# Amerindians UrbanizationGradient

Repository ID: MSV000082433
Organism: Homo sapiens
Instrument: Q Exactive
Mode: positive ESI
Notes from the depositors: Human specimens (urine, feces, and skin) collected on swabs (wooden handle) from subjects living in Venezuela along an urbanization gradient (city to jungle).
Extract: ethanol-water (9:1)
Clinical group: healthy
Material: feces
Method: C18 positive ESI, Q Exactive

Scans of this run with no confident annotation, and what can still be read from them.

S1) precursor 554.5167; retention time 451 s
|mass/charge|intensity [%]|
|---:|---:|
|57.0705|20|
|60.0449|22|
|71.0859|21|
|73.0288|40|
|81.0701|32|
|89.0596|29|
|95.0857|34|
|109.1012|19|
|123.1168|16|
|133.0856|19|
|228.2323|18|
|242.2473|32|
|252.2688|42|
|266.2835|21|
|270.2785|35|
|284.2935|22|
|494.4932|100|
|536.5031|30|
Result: Ion C34H68NO4+, likely [M+H]+ of C34H67NO4; structure open. Estimated probability 0.82.
Peak assignments: 536.5031 C34H66NO3+ (H2O lost) | 494.4932 C32H64NO2+ (C2H4O2 lost) | 284.2935 C18H38NO+ | 270.2785 C17H36NO+ | 266.2835 C18H36N+ | 252.2688 C17H34N+ | 242.2473 C15H32NO+ | 228.2323 C14H30NO+ | 123.1168 C9H15+ | 109.1012 C8H13+ | 95.0857 C7H11+ | 81.0701 C6H9+ | 73.0288 C3H5O2+ | 71.0859 C5H11+ | 60.0449 C2H6NO+ | 57.0705 C4H9+

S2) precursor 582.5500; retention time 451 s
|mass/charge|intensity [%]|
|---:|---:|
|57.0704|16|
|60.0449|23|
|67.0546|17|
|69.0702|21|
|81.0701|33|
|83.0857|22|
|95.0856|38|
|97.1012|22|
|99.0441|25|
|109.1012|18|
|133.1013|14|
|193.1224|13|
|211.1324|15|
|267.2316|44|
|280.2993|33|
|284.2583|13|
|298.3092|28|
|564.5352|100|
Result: Ion formula probably C36H72NO4+. A better scan would help confirm this. Estimated probability 0.89.
Peak assignments: 564.5352 C36H70NO3+ (H2O lost) | 298.3092 C19H40NO+ | 284.2583 C17H34NO2+ | 280.2993 C19H38N+ | 267.2316 C17H31O2+ | 211.1324 C12H19O3+ | 193.1224 C12H17O2+ | 109.1012 C8H13+ | 99.0441 C5H7O2+ | 97.1012 C7H13+ | 95.0856 C7H11+ | 83.0857 C6H11+ | 81.0701 C6H9+ | 69.0702 C5H9+ | 67.0546 C5H7+ | 57.0704 C4H9+

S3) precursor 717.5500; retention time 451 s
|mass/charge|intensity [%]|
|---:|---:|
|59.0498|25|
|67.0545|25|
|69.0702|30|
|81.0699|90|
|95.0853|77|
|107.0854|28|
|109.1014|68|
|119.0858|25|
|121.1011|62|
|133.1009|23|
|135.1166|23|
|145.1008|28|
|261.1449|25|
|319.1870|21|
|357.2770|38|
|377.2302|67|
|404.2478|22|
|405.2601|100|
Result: Fragments with one fitting formula: 145.1008 C11H13+, 119.0858 C9H11+, 109.1014 C8H13+, 107.0854 C8H11+, 95.0853 C7H11+, 81.0699 C6H9+, 69.0702 C5H9+, 67.0545 C5H7+, 59.0498 C3H7O+. Ranked ion formulas (unconfirmed): C39H78N2O7P+ (96% of fragment height). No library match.

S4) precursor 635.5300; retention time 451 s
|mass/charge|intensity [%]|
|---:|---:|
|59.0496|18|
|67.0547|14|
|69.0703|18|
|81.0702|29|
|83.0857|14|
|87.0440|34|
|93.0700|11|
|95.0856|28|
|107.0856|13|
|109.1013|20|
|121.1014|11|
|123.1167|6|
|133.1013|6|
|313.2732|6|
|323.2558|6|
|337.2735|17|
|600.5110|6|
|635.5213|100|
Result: Fragments with one fitting formula: 123.1167 C9H15+, 109.1013 C8H13+, 107.0856 C8H11+, 95.0856 C7H11+, 93.0700 C7H9+, 87.0440 C4H7O2+, 83.0857 C6H11+, 81.0702 C6H9+, 69.0703 C5H9+, 67.0547 C5H7+, 59.0496 C3H7O+. Formula: undetermined. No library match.

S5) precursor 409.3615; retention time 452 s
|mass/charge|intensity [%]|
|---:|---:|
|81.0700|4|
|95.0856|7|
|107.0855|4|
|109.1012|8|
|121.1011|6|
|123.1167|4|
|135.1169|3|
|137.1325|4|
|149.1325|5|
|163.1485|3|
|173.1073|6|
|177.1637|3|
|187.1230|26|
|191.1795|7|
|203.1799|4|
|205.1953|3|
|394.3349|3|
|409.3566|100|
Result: Fragments with one fitting formula: 163.1485 C12H19+, 149.1325 C11H17+, 137.1325 C10H17+, 123.1167 C9H15+, 109.1012 C8H13+, 107.0855 C8H11+, 95.0856 C7H11+, 81.0700 C6H9+. Formula: undetermined. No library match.

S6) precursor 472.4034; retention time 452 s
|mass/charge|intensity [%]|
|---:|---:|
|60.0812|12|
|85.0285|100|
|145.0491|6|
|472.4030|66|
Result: A weak lead: CAR 20:0;O, C27H53NO5, [M+H]+. Estimated probability 0.55.
Peak assignments: 472.4030 C27H54NO5+ (precursor) | 145.0491 C6H9O4+ | 85.0285 C4H5O2+ | 60.0812 C3H10N+

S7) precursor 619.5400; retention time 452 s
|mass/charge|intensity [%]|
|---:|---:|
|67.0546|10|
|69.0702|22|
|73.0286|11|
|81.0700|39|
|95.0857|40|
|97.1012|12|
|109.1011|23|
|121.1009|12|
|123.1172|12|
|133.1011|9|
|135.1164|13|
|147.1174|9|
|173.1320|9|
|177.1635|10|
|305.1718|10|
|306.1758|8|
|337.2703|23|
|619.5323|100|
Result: Fragments with one fitting formula: 147.1174 C11H15+, 123.1172 C9H15+, 109.1011 C8H13+, 97.1012 C7H13+, 95.0857 C7H11+, 81.0700 C6H9+, 73.0286 C3H5O2+, 69.0702 C5H9+, 67.0546 C5H7+. Formula: undetermined. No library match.

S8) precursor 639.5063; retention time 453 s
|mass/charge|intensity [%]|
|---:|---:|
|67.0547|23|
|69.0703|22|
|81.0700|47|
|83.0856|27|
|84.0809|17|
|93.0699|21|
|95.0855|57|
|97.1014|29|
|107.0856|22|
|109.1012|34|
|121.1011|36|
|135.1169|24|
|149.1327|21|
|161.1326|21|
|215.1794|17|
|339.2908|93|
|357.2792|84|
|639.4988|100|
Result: Fragments with one fitting formula: 161.1326 C12H17+, 149.1327 C11H17+, 109.1012 C8H13+, 107.0856 C8H11+, 97.1014 C7H13+, 95.0855 C7H11+, 93.0699 C7H9+, 84.0809 C5H10N+, 83.0856 C6H11+, 81.0700 C6H9+, 69.0703 C5H9+, 67.0547 C5H7+. Possible markers: 84.0809 (lysine or pipecolate immonium). Formula: undetermined. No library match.

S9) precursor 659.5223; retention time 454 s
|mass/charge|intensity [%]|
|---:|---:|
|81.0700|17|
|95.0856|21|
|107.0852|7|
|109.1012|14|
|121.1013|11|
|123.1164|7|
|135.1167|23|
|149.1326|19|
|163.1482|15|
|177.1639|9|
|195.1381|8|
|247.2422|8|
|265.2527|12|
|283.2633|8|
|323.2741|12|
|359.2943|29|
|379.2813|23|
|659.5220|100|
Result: Fragments with one fitting formula: 163.1482 C12H19+, 149.1326 C11H17+, 109.1012 C8H13+, 107.0852 C8H11+, 95.0856 C7H11+, 81.0700 C6H9+. Ranked ion formulas (unconfirmed): C39H72NaO6+ (100% of fragment height). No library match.

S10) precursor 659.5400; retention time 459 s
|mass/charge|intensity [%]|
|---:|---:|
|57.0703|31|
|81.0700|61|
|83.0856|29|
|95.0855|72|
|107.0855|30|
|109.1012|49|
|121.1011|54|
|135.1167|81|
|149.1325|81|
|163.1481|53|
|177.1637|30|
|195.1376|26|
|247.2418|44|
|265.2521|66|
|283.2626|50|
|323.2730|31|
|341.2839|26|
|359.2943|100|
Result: Fragments with one fitting formula: 163.1481 C12H19+, 149.1325 C11H17+, 109.1012 C8H13+, 107.0855 C8H11+, 95.0855 C7H11+, 83.0856 C6H11+, 81.0700 C6H9+, 57.0703 C4H9+. Ranked ion formulas (unconfirmed): C45H71O3+ (100% of fragment height); C38H75O8+ (100% of fragment height). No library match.

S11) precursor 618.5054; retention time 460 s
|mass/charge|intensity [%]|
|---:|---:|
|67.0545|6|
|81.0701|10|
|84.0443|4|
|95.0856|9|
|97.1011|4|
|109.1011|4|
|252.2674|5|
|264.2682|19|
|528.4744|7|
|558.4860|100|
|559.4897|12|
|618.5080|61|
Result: Ion formula probably C38H68NO5+. A better scan would help confirm this. Estimated probability 0.66.
Peak assignments: 618.5080 C38H68NO5+ (precursor) | 558.4860 C36H64NO3+ (C2H4O2 lost) | 264.2682 C18H34N+ | 252.2674 C17H34N+ | 109.1011 C8H13+ | 97.1011 C7H13+ | 95.0856 C7H11+ | 81.0701 C6H9+ | 67.0545 C5H7+

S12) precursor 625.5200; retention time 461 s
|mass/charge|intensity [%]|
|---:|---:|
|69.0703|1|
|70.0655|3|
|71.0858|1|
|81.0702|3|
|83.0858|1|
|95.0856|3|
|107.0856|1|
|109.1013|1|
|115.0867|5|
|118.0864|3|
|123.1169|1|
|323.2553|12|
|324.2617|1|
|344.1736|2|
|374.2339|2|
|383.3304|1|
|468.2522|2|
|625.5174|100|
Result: Fragments with one fitting formula: 123.1169 C9H15+, 118.0864 C5H12NO2+, 115.0867 C5H11N2O+, 109.1013 C8H13+, 107.0856 C8H11+, 95.0856 C7H11+, 83.0858 C6H11+, 81.0702 C6H9+, 71.0858 C5H11+, 70.0655 C4H8N+, 69.0703 C5H9+. Possible markers: 70.0655 (proline immonium). Formula: undetermined. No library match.

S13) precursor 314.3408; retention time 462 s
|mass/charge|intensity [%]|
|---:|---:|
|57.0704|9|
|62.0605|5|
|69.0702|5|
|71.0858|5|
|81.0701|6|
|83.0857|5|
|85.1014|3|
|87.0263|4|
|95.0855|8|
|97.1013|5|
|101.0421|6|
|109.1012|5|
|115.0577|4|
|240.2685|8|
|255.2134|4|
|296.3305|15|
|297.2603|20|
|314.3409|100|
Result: Ion formula probably C20H44NO+. A better scan would help confirm this. Estimated probability 0.78.
Ranked candidates for C20H43NO [M+H]+: 0.07 1-aminoicosan-6-ol, CCCCCCCCCCCCCCC(O)CCCCCN | 0.03 Paecilaminol, CCC(C)CC(C)CCCCCCCCCCC(O)C(C)N | 0.03 2-aminoicosan-1-ol, CCCCCCCCCCCCCCCCCCC(N)CO | 0.87 none of these
Peak assignments: 314.3409 C20H44NO+ (precursor) | 296.3305 C20H42N+ (H2O lost) | 240.2685 C16H34N+ (C4H10O lost) | 109.1012 C8H13+ | 97.1013 C7H13+ | 95.0855 C7H11+ | 85.1014 C6H13+ | 83.0857 C6H11+ | 81.0701 C6H9+ | 71.0858 C5H11+ | 69.0702 C5H9+ | 62.0605 C2H8NO+ | 57.0704 C4H9+

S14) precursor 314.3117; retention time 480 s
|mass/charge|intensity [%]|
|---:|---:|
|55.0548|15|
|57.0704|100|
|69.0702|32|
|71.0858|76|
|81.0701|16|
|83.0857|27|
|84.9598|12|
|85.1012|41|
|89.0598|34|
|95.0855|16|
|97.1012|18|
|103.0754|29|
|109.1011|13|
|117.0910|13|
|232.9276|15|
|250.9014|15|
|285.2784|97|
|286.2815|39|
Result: Fragments with one fitting formula: 109.1011 C8H13+, 97.1012 C7H13+, 95.0855 C7H11+, 89.0598 C4H9O2+, 85.1012 C6H13+, 83.0857 C6H11+, 81.0701 C6H9+, 71.0858 C5H11+, 69.0702 C5H9+, 57.0704 C4H9+, 55.0548 C4H7+. Possible markers: 89.0598 (polyethylene glycol unit). Formula: undetermined. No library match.

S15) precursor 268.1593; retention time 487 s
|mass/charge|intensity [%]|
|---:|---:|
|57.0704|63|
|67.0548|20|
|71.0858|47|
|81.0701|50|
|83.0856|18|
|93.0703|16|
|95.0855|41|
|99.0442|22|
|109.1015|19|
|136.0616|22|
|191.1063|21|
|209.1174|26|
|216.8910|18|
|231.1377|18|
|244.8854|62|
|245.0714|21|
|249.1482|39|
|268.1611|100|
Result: Fragments with one fitting formula: 109.1015 C8H13+, 95.0855 C7H11+, 93.0703 C7H9+, 83.0856 C6H11+, 81.0701 C6H9+, 71.0858 C5H11+, 67.0548 C5H7+, 57.0704 C4H9+. Formula: undetermined. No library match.
